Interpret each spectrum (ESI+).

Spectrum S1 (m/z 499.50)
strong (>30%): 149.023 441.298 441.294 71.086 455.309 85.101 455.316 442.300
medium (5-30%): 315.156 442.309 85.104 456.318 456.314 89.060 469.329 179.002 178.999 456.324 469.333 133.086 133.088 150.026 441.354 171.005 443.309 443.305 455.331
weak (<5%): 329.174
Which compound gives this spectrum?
Low-mass fragments fit 149.023 C8H5O3+, 89.060 C4H9O2+, 85.101 C6H13+, 71.086 C5H11+. Possible markers: 149.023 (phthalate). Eluted at 892 s.

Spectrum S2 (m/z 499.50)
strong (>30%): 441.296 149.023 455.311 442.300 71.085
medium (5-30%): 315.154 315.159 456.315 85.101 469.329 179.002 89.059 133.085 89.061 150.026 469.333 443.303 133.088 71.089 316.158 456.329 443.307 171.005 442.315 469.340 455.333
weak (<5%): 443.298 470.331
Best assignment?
Low-mass fragments fit 149.023 C8H5O3+, 85.101 C6H13+. Possible markers: 149.023 (phthalate). Eluted at 892 s.

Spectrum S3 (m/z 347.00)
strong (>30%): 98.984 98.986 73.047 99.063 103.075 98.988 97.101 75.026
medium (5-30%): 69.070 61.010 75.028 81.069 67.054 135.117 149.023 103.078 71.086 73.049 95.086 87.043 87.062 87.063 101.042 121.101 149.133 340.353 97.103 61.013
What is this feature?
Low-mass fragments fit 149.023 C8H5O3+, 135.117 C10H15+, 97.101 C7H13+, 95.086 C7H11+, 71.086 C5H11+, 69.070 C5H9+, 67.054 C5H7+. Possible markers: 149.023 (phthalate). Eluted at 890 s.

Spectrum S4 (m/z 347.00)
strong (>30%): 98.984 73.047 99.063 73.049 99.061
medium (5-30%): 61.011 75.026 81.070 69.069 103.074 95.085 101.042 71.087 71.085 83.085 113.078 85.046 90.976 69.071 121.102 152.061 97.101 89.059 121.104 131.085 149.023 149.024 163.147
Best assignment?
Low-mass fragments fit 149.023 C8H5O3+, 97.101 C7H13+, 83.085 C6H11+, 81.070 C6H9+. Eluted at 892 s.

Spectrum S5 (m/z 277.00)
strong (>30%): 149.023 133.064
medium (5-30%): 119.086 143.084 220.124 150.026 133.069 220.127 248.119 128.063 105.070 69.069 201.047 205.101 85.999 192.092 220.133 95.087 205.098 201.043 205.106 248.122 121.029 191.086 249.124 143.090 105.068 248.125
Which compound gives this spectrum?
Low-mass fragments fit 149.023 C8H5O3+. Possible markers: 149.023 (phthalate). Eluted at 892 s.

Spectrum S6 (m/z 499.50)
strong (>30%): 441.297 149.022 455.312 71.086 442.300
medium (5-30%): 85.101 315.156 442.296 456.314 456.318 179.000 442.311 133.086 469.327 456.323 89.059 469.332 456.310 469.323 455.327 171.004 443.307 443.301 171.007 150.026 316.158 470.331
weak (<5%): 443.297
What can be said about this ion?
Low-mass fragments fit 85.101 C6H13+, 71.086 C5H11+. Eluted at 891 s.

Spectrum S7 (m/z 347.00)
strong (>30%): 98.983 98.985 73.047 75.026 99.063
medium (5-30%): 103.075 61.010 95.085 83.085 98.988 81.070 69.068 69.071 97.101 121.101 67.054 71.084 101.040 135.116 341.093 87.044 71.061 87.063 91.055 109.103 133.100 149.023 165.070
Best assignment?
Low-mass fragments fit 149.023 C8H5O3+, 97.101 C7H13+, 87.044 C4H7O2+, 83.085 C6H11+, 81.070 C6H9+, 71.061 C3H7N2+. Eluted at 891 s.

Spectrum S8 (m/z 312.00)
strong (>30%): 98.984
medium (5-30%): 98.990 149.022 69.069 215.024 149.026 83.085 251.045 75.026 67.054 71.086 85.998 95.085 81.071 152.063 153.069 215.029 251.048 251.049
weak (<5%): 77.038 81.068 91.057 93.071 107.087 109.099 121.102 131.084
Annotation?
Low-mass fragments fit 83.085 C6H11+, 71.086 C5H11+, 67.054 C5H7+. Eluted at 892 s.

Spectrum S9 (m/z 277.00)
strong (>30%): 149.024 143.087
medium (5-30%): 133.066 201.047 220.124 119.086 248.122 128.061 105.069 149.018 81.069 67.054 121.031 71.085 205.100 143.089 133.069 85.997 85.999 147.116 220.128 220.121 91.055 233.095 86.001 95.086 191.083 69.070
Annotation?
Low-mass fragments fit 69.070 C5H9+, 67.054 C5H7+. Eluted at 890 s.

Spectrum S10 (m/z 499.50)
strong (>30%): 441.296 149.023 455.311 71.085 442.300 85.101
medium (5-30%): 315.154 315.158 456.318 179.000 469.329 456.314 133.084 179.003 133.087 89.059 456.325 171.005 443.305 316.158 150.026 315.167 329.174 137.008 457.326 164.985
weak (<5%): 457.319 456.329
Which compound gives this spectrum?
Low-mass fragments fit 149.023 C8H5O3+, 85.101 C6H13+. Possible markers: 149.023 (phthalate). Eluted at 890 s.

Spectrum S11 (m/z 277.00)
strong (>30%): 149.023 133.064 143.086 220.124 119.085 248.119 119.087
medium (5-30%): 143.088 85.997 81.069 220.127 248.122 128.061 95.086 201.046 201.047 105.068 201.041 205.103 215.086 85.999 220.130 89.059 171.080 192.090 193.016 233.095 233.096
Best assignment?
Low-mass fragments fit 149.023 C8H5O3+. Possible markers: 149.023 (phthalate). Eluted at 892 s.

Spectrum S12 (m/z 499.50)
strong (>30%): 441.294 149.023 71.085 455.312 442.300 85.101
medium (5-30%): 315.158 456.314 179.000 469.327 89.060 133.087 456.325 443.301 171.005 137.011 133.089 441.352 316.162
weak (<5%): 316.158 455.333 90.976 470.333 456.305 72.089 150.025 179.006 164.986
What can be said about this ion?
Low-mass fragments fit 149.023 C8H5O3+, 89.060 C4H9O2+, 85.101 C6H13+. Possible markers: 149.023 (phthalate). Eluted at 892 s.

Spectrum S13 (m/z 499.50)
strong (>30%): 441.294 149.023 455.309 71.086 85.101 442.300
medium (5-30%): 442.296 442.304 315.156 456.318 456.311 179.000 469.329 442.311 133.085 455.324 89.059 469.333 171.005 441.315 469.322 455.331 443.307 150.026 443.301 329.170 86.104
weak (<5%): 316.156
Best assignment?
Low-mass fragments fit 149.023 C8H5O3+, 85.101 C6H13+, 71.086 C5H11+. Possible markers: 149.023 (phthalate). Eluted at 891 s.

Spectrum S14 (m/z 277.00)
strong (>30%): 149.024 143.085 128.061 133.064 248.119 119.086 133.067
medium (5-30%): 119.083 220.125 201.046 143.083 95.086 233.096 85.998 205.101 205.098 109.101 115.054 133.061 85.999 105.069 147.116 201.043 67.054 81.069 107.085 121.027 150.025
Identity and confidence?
Unassigned. Eluted at 891 s.

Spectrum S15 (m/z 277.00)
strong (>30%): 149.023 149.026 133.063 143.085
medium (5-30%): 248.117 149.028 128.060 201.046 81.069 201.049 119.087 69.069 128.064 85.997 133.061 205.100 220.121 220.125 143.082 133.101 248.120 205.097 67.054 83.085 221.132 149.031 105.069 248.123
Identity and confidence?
Low-mass fragments fit 149.023 C8H5O3+. Possible markers: 149.023 (phthalate). Eluted at 890 s.

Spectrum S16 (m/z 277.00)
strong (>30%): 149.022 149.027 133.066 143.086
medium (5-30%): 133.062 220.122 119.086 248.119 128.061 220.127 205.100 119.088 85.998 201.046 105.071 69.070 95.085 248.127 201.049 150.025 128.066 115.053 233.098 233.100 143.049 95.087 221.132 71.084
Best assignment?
Low-mass fragments fit 69.070 C5H9+. Eluted at 891 s.

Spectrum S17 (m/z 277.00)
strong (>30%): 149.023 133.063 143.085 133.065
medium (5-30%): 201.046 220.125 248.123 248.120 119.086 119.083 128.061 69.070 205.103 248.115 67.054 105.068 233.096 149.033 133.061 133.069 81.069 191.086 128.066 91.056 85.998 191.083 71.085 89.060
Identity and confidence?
Low-mass fragments fit 149.023 C8H5O3+, 69.070 C5H9+. Possible markers: 149.023 (phthalate). Eluted at 892 s.

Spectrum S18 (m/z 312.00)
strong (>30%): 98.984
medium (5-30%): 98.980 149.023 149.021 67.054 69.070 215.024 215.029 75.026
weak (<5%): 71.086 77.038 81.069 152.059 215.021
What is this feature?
Low-mass fragments fit 149.023 C8H5O3+, 69.070 C5H9+. Eluted at 892 s.

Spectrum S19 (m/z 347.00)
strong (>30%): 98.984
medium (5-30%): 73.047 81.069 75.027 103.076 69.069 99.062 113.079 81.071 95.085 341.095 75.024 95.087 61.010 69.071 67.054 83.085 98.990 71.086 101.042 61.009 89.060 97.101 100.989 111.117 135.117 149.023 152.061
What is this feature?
Low-mass fragments fit 149.023 C8H5O3+, 135.117 C10H15+, 111.117 C8H15+, 97.101 C7H13+, 89.060 C4H9O2+, 83.085 C6H11+, 71.086 C5H11+, 67.054 C5H7+. Eluted at 890 s.

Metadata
Study organism: Water
Method: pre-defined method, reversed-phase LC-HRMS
Material: drinking water passive sampler extract
MassIVE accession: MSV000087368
